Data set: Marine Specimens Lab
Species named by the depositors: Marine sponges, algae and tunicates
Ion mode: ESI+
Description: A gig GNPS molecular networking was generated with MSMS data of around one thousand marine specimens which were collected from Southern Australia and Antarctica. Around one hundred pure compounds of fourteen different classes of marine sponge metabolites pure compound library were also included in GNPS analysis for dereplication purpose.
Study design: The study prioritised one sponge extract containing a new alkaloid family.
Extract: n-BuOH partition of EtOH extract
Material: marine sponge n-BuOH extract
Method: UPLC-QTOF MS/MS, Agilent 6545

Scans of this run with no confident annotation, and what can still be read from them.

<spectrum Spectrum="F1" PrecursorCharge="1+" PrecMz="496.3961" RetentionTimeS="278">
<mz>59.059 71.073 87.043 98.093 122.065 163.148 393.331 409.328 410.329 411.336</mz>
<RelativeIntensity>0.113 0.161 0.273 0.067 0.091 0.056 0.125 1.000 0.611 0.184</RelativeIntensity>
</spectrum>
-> Low-mass fragments fit 87.043 C4H7O2+, 59.059 C2H7N2+.

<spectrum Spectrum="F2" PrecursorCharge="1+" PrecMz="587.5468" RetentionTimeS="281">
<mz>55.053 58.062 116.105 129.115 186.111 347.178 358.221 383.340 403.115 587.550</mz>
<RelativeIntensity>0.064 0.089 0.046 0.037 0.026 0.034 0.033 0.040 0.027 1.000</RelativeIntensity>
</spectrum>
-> Composition C36H72N2NaO2+; not identified further. This ion alone may not settle the call.

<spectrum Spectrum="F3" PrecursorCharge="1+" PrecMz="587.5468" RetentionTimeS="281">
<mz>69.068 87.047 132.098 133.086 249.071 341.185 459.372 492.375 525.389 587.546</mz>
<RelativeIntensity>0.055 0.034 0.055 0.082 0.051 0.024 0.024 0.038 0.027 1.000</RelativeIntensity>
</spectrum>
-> Composition C36H72N2NaO2+; not identified further. This ion alone may not settle the call.

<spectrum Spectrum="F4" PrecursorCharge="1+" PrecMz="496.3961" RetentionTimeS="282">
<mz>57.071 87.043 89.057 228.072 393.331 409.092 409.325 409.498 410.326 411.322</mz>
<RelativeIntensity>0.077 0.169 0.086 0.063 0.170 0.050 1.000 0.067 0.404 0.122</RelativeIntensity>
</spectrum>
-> Low-mass fragments fit 87.043 C4H7O2+, 57.071 C4H9+.

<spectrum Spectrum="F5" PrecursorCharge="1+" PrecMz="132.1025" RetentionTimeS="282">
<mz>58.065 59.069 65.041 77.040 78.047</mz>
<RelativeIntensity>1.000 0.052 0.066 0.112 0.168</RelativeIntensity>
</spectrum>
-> Ion C6H14NO2+, likely [M+H]+ of C6H13NO2; structure open.
Annotated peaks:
58.065 C3H8N+
Possible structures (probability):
0.32 Alanine betaine, CC(C(=O)[O-])[N+](C)(C)C as [M+H]+
0.07 (2-methoxy-2-oxoethyl)-trimethylazanium, COC(=O)C[N+](C)(C)C as [M]+
0.04 Beta-alanine betaine, C[N+](C)(C)CCC(=O)[O-] as [M+H]+
0.04 (3-hydroxy-2-oxopropyl)-trimethylazanium, C[N+](C)(C)CC(=O)CO as [M]+
0.53 other

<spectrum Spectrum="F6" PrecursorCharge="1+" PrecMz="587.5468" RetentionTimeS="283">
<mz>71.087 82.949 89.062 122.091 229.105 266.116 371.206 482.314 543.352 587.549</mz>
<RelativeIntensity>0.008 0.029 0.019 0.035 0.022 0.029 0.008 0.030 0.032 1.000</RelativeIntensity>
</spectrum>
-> Composition C36H72N2NaO2+; not identified further. This ion alone may not settle the call.

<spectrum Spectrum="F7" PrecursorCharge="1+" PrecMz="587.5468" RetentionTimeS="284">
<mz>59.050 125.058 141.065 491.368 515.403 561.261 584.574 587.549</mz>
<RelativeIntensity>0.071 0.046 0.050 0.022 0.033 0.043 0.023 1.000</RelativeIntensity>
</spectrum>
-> Composition C36H72N2NaO2+; not identified further. This ion alone may not settle the call.

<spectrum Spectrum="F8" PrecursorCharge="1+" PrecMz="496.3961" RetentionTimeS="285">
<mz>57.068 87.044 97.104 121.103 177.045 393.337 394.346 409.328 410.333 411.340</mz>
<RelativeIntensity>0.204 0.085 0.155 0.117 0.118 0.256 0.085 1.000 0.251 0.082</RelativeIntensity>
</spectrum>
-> Low-mass fragments fit 87.044 C4H7O2+.

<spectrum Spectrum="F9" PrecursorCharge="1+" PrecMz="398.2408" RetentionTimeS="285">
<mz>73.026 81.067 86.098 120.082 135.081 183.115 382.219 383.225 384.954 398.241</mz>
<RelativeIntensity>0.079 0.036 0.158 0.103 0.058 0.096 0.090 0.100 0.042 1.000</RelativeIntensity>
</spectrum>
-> Ion C21H33N3NaO3+, likely [M+Na]+ of C21H33N3O3; structure open. This ion alone may not settle the call.
Annotated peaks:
120.082 C8H10N+
135.081 C9H11O+
398.241 C21H33N3NaO3+ precursor

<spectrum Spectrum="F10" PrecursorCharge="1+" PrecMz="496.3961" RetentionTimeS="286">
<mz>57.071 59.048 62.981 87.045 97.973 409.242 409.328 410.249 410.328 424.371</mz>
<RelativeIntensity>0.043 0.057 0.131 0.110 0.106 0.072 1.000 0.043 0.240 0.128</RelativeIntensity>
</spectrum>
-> Low-mass fragments fit 87.045 C4H7O2+, 59.048 C3H7O+. Tentative formulas, best first: C29H54NO5+ (score 0.35, explains 61%).

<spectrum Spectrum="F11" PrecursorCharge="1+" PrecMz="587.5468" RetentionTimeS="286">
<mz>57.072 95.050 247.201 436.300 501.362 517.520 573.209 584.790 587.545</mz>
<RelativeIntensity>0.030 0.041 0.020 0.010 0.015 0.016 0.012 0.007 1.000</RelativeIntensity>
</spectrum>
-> [M+Na]+ of C36H72N2O2; probably N-[2-(hexadecanoylamino)ethyl]octadecanamide, CCCCCCCCCCCCCCCCCC(=O)NCCNC(=O)CCCCCCCCCCCCCCC or a near isomer. Class: Fatty Acyls. This ion alone may not settle the call.
Annotated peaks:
95.050 C6H7O+
247.201 C15H28NaO+
587.545 C36H72N2NaO2+ precursor

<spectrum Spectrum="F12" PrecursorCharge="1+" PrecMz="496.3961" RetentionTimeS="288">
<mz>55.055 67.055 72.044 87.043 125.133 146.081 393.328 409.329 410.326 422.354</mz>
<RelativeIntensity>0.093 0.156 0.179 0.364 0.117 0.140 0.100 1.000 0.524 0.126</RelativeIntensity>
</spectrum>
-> Low-mass fragments fit 146.081 C6H12NO3+, 125.133 C9H17+, 87.043 C4H7O2+, 72.044 C3H6NO+, 67.055 C5H7+, 55.055 C4H7+.

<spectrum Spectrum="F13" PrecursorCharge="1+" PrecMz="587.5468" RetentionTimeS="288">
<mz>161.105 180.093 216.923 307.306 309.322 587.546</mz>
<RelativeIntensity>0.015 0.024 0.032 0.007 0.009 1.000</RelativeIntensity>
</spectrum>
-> Composition C36H72N2NaO2+; not identified further. This ion alone may not settle the call.

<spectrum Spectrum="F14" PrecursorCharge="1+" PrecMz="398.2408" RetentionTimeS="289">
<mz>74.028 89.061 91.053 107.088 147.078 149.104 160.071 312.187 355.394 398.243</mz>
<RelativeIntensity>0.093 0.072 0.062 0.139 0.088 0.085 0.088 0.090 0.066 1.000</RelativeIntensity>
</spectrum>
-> Ion formula probably C21H33N3NaO3+. This ion alone may not settle the call.

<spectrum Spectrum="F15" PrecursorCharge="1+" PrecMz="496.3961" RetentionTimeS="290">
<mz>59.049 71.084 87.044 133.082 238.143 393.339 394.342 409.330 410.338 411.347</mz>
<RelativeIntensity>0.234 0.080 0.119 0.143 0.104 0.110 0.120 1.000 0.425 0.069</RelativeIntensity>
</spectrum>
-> Low-mass fragments fit 87.044 C4H7O2+, 59.049 C3H7O+.

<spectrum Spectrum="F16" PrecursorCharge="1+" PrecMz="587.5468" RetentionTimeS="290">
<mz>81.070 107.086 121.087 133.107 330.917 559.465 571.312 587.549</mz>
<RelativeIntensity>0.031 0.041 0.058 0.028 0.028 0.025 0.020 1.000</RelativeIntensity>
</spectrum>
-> [M+Na]+ of C36H72N2O2; a weak lead is N-[2-(hexadecanoylamino)ethyl]octadecanamide, CCCCCCCCCCCCCCCCCC(=O)NCCNC(=O)CCCCCCCCCCCCCCC or something close to it. This ion alone may not settle the call.
Annotated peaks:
81.070 C6H9+
107.086 C8H11+
587.549 C36H72N2NaO2+ precursor

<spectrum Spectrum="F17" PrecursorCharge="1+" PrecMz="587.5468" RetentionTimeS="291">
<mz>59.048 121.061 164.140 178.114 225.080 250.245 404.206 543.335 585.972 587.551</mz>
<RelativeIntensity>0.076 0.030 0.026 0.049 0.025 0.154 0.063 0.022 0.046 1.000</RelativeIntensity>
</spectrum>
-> Composition C36H72N2NaO2+; not identified further. This ion alone may not settle the call.

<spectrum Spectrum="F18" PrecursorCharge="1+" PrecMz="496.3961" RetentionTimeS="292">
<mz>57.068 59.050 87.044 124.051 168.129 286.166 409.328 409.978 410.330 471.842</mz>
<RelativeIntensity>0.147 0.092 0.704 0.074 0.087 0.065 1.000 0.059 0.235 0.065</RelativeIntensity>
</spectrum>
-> Low-mass fragments fit 87.044 C4H7O2+, 59.050 C3H7O+, 57.068 C4H9+. Tentative formulas, best first: C29H54NO5+ (score 0.48, explains 74%).

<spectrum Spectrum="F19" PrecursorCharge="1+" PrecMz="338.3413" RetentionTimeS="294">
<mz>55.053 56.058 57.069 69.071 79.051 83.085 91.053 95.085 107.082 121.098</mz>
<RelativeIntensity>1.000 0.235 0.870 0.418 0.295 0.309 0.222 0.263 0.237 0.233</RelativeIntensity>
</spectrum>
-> Ion C22H44NO+, likely [M+H]+ of C22H43NO; structure open.
Annotated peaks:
55.053 C4H7+
57.069 C4H9+
69.071 C5H9+
83.085 C6H11+
91.053 C7H7+
95.085 C7H11+

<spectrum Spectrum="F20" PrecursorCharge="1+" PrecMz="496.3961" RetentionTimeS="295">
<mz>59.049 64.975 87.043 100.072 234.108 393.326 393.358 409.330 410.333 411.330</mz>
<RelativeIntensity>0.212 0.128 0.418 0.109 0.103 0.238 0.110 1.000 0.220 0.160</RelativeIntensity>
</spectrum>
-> Low-mass fragments fit 87.043 C4H7O2+, 59.049 C3H7O+.

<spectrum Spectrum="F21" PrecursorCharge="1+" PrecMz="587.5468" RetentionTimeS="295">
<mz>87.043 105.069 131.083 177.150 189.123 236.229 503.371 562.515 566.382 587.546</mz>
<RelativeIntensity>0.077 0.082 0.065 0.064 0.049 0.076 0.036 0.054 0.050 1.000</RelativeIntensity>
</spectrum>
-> [M+Na]+ of C36H72N2O2; a weak lead is N-[2-(hexadecanoylamino)ethyl]octadecanamide, CCCCCCCCCCCCCCCCCC(=O)NCCNC(=O)CCCCCCCCCCCCCCC or something close to it. This ion alone may not settle the call.
Annotated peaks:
87.043 C4H7O2+
189.123 C11H18NaO+
587.546 C36H72N2NaO2+ precursor

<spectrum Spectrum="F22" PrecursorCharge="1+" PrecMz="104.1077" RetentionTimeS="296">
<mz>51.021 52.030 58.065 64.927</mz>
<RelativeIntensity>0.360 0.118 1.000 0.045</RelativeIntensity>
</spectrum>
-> Composition C5H14NO+; not identified further. A better scan would help confirm this.
Annotated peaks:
58.065 C3H8N+

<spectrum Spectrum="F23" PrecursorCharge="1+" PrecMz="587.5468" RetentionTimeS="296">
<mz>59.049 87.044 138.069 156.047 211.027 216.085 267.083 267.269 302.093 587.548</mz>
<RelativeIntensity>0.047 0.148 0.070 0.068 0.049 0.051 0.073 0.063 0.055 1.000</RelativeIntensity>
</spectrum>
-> Ion formula probably C36H72N2NaO2+. This ion alone may not settle the call.

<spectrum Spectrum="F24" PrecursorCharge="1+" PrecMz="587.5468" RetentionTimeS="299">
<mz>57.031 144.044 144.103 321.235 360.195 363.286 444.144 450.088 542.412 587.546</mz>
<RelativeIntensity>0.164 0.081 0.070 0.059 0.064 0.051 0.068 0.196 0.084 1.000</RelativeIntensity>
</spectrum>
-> Composition C36H72N2NaO2+; not identified further. This ion alone may not settle the call.

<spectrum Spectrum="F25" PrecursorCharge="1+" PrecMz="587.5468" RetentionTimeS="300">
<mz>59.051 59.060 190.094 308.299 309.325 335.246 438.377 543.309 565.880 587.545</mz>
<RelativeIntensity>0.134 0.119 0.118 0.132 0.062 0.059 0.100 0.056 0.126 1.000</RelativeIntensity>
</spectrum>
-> Composition C36H72N2NaO2+; not identified further. This ion alone may not settle the call.

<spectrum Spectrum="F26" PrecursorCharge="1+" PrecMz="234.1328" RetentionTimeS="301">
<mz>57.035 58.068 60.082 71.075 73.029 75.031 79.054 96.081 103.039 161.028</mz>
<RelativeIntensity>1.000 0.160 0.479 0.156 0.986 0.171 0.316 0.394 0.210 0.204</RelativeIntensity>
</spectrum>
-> Composition C10H20NO5+; not identified further.
Annotated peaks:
60.082 C3H10N+
73.029 C3H5O2+
79.054 C6H7+
96.081 C6H10N+
103.039 C4H7O3+
Possible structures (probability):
0.09 C[N+](C)(C)CCOC(=O)C(O)CCC(=O)O as [M]+ (in silico)
0.06 Hydroxypropionylcarnitine, C[N+](C)(C)CC(CC(=O)[O-])OC(=O)CCO as [M+H]+
0.85 other

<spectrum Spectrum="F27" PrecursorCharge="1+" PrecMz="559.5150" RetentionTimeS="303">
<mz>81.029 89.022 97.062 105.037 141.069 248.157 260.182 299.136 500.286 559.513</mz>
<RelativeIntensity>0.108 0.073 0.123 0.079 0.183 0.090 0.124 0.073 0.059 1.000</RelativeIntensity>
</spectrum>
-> Composition C34H68N2NaO2+; not identified further. This ion alone may not settle the call.

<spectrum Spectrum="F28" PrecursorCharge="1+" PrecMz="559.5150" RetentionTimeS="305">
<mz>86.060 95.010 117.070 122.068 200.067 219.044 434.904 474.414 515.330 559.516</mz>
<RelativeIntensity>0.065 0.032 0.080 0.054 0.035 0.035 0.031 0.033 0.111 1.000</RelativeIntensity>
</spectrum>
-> Composition C34H68N2NaO2+; not identified further. This ion alone may not settle the call.

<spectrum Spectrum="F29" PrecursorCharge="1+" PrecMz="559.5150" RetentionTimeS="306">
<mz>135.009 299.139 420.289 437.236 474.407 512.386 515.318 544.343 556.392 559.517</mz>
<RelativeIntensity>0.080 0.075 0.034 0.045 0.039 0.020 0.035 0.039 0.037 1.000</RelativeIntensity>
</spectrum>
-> Composition C34H68N2NaO2+; not identified further. This ion alone may not settle the call.

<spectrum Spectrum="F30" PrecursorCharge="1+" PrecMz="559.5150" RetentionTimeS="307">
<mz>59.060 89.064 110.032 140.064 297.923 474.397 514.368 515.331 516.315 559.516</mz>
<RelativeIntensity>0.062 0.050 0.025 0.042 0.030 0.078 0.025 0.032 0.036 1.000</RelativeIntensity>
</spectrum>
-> Composition C34H68N2NaO2+; not identified further. This ion alone may not settle the call.

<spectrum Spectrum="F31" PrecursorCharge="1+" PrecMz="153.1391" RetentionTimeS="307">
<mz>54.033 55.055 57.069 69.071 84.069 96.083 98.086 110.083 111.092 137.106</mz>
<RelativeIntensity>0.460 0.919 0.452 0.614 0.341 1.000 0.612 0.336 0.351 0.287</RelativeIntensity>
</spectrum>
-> Composition C9H17N2+; not identified further.
Annotated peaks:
54.033 C3H4N+
55.055 C4H7+
57.069 C4H9+
69.071 C5H9+
111.092 C6H11N2+
137.106 C8H13N2+

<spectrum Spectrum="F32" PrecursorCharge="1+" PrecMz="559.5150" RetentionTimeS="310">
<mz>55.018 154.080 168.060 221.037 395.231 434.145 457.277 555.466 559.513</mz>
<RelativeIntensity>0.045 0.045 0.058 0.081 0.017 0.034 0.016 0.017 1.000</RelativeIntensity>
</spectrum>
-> Ion formula probably C34H68N2NaO2+. This ion alone may not settle the call.

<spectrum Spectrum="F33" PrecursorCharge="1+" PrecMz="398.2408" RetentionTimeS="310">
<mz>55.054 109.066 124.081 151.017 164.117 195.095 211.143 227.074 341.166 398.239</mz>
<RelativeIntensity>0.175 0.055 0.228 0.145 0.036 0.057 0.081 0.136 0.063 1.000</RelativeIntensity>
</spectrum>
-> Low-mass fragments fit 109.066 C7H9O+, 55.054 C4H7+.

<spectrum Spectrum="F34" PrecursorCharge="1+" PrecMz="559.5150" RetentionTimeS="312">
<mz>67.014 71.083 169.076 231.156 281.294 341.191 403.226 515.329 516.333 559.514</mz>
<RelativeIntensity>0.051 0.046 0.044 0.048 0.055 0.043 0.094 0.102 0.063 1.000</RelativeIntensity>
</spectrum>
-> Composition C34H68N2NaO2+; not identified further. This ion alone may not settle the call.
